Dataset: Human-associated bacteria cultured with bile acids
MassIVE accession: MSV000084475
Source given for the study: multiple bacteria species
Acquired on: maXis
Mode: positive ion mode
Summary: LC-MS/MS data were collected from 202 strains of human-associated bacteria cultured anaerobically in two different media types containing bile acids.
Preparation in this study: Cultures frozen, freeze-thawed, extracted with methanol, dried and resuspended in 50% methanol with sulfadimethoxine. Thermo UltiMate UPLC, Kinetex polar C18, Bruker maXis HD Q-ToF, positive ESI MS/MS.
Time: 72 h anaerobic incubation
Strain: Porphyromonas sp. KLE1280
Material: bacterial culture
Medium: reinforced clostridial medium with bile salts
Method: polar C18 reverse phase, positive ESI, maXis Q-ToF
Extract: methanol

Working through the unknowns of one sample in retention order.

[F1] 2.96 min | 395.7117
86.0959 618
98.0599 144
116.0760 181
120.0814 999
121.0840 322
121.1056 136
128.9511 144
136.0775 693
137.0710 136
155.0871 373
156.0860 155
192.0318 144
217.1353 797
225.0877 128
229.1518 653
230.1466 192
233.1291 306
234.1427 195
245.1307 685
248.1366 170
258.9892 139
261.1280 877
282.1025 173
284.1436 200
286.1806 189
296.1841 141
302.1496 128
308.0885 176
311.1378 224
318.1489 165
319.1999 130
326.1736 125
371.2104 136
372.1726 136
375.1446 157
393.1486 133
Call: By mass alone: 120.0814 C8H10N+, 86.0959 C5H12N+. Often a marker: 120.0814 (phenylalanine immonium), 86.0959 (leucine or isoleucine immonium); isomers are possible. No formula scored well. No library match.

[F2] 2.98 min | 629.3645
86.0958 413 C5H12N+
110.0721 146 C5H8N3+
116.0687 186
120.0817 293 C8H10N+
127.0869 547 C6H11N2O+
129.1019 137 C6H13N2O+
132.0998 139
155.0821 371 C7H11N2O2+
183.1489 999 C10H19N2O+
184.1540 130
201.1237 423 C9H17N2O3+
207.1184 125
211.1430 762
213.1257 388 C13H15N3+•
217.1371 308
226.1151 134 C5H16N5O5+
227.1054 176
229.1599 134 C16H21O+
230.1146 232
231.1531 144
235.1443 137 C13H19N2O2+
252.1400 130
284.1446 234
292.1323 137 C19H18NO2+
300.1901 327
302.1698 135
308.2023 134 C21H26NO+
328.2240 760 C16H30N3O4+
329.2260 154
341.1403 144
383.2302 130
426.2351 146 C19H32N5O6+
430.2248 144 C24H32NO6+
475.2876 137 C20H39N6O7+
480.2550 125 C23H36N4O7+•
530.2964 151 C27H40N5O6+
Call: Ion formula probably C32H49N6O7+. This scan alone may not settle the call.
Chance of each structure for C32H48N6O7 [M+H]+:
- CCC(C)C(NC(=O)C1CCCN1C(=O)C(Cc1ccccc1)NC(=O)C1CCCN1C(=O)CN)C(=O)NC(C(=O)O)C(C)C 0.15
- not listed 0.85

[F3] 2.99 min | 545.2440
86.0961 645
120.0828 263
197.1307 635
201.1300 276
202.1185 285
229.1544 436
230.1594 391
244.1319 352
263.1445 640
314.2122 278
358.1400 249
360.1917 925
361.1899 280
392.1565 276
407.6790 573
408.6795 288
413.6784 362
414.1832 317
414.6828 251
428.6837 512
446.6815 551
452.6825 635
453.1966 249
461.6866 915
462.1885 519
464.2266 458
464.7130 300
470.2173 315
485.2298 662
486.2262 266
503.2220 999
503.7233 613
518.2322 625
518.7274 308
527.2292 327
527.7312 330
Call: Mass differences fit HCN to 518.2322. By mass alone: 86.0961 C5H12N+. Often a marker: 86.0961 (leucine or isoleucine immonium); isomers are possible. No formula scored well. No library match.

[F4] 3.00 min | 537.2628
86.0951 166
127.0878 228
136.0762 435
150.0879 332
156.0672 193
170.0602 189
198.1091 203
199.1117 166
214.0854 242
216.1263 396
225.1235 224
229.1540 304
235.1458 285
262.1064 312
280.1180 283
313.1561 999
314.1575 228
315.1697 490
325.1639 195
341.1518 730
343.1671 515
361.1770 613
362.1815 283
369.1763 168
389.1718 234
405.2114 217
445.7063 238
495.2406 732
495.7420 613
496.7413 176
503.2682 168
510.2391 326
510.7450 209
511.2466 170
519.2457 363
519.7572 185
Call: By mass alone: 136.0762 C8H10NO+. Often a marker: 136.0762 (tyrosine immonium); isomers are possible. No formula scored well. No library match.

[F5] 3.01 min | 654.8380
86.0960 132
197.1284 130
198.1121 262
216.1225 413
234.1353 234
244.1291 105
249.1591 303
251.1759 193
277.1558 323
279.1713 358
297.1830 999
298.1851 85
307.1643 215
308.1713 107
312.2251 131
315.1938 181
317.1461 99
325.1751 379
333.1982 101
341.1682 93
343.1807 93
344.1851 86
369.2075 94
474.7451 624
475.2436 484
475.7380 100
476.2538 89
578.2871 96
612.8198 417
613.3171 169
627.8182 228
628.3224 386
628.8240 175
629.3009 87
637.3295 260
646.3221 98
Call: By mass alone: 86.0960 C5H12N+. No formula scored well. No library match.

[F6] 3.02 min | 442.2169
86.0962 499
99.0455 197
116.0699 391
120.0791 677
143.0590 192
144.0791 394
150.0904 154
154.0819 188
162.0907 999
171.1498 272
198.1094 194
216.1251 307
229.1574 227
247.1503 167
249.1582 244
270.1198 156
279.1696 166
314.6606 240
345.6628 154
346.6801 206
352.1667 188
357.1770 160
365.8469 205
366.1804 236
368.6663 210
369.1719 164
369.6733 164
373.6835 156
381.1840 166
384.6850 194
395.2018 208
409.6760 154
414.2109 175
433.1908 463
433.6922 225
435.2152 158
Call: By mass alone: 171.1498 C9H19N2O+, 116.0699 C5H10NO2+, 86.0962 C5H12N+. Often a marker: 86.0962 (leucine or isoleucine immonium); isomers are possible. No formula scored well. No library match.

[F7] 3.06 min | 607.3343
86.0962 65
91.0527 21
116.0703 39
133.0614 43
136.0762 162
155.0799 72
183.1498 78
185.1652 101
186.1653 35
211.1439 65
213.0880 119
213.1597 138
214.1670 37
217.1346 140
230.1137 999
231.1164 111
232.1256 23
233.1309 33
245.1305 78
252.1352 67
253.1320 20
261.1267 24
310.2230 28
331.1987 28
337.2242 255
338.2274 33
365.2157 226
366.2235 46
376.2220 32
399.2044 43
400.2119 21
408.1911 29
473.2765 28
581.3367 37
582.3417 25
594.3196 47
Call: By mass alone: 136.0762 C8H10NO+, 86.0962 C5H12N+. Often a marker: 136.0762 (tyrosine immonium); isomers are possible. No formula scored well. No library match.

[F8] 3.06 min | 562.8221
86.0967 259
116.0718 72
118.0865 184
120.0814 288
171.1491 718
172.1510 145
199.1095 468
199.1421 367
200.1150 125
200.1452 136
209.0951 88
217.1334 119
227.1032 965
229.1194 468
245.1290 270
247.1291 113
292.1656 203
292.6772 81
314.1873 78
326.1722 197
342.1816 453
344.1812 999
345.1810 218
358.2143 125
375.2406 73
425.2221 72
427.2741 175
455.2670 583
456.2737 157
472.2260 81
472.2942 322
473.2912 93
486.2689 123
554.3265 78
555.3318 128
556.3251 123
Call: By mass alone: 120.0814 C8H10N+, 118.0865 C5H12NO2+, 86.0967 C5H12N+. Often a marker: 120.0814 (phenylalanine immonium), 86.0967 (leucine or isoleucine immonium); isomers are possible. No formula scored well. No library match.

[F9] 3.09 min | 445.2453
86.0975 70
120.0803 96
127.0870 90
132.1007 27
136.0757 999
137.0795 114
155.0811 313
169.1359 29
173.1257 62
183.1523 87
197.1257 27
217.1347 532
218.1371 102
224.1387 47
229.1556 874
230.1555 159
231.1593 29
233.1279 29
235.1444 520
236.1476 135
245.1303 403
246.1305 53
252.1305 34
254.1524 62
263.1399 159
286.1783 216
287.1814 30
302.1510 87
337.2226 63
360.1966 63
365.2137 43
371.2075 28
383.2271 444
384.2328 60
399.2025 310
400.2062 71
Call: Mass differences fit C2H6O to 399.2025. By mass alone: 127.0870 C6H11N2O+, 120.0803 C8H10N+. No formula scored well. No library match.

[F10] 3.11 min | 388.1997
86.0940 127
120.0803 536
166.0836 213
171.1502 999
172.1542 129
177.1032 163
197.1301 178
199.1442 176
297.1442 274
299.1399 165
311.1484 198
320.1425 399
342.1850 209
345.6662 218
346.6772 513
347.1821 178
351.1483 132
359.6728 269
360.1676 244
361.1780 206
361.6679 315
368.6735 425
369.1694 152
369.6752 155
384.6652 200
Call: Mass differences fit C2H4 to 360.1676. By mass alone: 171.1502 C9H19N2O+, 120.0803 C8H10N+. Often a marker: 120.0803 (phenylalanine immonium); isomers are possible. No formula scored well. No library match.

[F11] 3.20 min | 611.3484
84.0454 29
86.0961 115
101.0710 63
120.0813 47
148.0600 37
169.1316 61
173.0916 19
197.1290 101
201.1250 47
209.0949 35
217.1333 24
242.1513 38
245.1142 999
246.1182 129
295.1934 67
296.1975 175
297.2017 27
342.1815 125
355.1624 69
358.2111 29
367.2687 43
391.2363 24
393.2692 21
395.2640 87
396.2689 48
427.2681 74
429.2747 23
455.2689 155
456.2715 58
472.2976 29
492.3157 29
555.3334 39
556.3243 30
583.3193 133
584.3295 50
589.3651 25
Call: Mass differences fit C2H4 to 583.3193. By mass alone: 101.0710 C4H9N2O+, 86.0961 C5H12N+. No formula scored well. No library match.

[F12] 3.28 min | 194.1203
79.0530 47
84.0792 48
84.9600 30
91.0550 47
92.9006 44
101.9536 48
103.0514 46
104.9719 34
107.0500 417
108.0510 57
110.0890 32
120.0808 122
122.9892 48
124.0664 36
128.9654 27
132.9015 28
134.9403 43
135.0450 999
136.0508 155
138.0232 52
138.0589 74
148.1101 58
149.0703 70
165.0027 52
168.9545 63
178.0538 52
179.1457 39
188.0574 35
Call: By mass alone: 107.0500 C7H7O+. No formula scored well. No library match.

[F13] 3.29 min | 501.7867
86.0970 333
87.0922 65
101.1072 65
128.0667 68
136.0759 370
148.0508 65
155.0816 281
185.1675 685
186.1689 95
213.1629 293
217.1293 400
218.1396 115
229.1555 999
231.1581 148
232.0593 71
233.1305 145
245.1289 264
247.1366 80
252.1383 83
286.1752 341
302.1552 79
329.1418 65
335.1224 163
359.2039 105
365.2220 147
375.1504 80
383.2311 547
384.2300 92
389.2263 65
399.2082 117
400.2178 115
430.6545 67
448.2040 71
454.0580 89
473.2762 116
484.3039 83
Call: By mass alone: 136.0759 C8H10NO+, 101.1072 C5H13N2+, 87.0922 C4H11N2+, 86.0970 C5H12N+. Often a marker: 136.0759 (tyrosine immonium), 86.0970 (leucine or isoleucine immonium); isomers are possible. No formula scored well. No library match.

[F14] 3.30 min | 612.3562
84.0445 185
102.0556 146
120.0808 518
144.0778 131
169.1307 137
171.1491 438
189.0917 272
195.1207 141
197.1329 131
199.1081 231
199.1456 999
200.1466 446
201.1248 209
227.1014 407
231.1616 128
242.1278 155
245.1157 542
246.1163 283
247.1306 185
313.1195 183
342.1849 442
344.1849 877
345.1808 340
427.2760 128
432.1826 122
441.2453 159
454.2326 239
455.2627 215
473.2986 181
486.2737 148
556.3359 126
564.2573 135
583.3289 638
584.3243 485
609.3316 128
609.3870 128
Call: Mass differences fit C2H4 to 584.3243. By mass alone: 120.0808 C8H10N+, 102.0556 C4H8NO2+, 84.0445 C4H6NO+. Often a marker: 120.0808 (phenylalanine immonium), 84.0445 (glutamate or glutamine fragment); isomers are possible. No formula scored well. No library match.

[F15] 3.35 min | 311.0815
80.0504 12
84.9601 17
92.0492 254 C6H6N+ (*c1ccc(N)cc1)
93.0544 31
108.0445 498 C6H6NO+
109.0479 39
110.0597 25
127.0493 33
141.0536 34
154.0611 68 C6H8N3O2+ (*Nc1cc(OC)nc(OC)n1)
155.0681 85
156.0116 412 C6H6NO2S+ (*S(=O)(=O)c1ccc(N)cc1)
156.0767 999 C6H10N3O2+ (*Nc1cc(OC)nc(OC)n1)
157.0137 29
157.0499 15
157.0812 92
158.0083 19
158.0750 14
173.0595 74
218.0230 109 C6H8N3O4S+ (*S(=O)(=O)Nc1cc(OC)nc(OC)n1)
230.0805 43
245.1034 123 C12H13N4O2+
295.1064 39
311.0807 209 precursor
Call: Likely Sulfadimethoxine, COc1cc(NS(=O)(=O)c2ccc(N)cc2)nc(OC)n1 (C12H14N4O4S, [M+H]+). Likely class: Benzene and substituted derivatives.
Chance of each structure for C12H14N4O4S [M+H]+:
- Sulfadimethoxine, COc1cc(NS(=O)(=O)c2ccc(N)cc2)nc(OC)n1 0.79
- sulphamoprine, COc1cc(OC)nc(NS(=O)(=O)c2ccc(N)cc2)n1 0.09
- Sulfadoxine, COc1ncnc(NS(=O)(=O)c2ccc(N)cc2)c1OC 0.05
- not listed 0.07

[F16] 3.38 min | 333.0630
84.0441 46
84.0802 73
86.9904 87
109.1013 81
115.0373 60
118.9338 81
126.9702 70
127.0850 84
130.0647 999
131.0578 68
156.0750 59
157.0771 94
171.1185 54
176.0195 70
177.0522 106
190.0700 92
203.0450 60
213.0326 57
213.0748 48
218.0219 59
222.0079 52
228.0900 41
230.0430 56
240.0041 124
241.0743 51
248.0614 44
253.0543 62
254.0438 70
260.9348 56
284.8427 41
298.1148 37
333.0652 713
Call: By mass alone: 130.0647 C9H8N+, 109.1013 C8H13+, 84.0802 C5H10N+. Often a marker: 130.0647 (indole methylene); isomers are possible. No formula scored well. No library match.
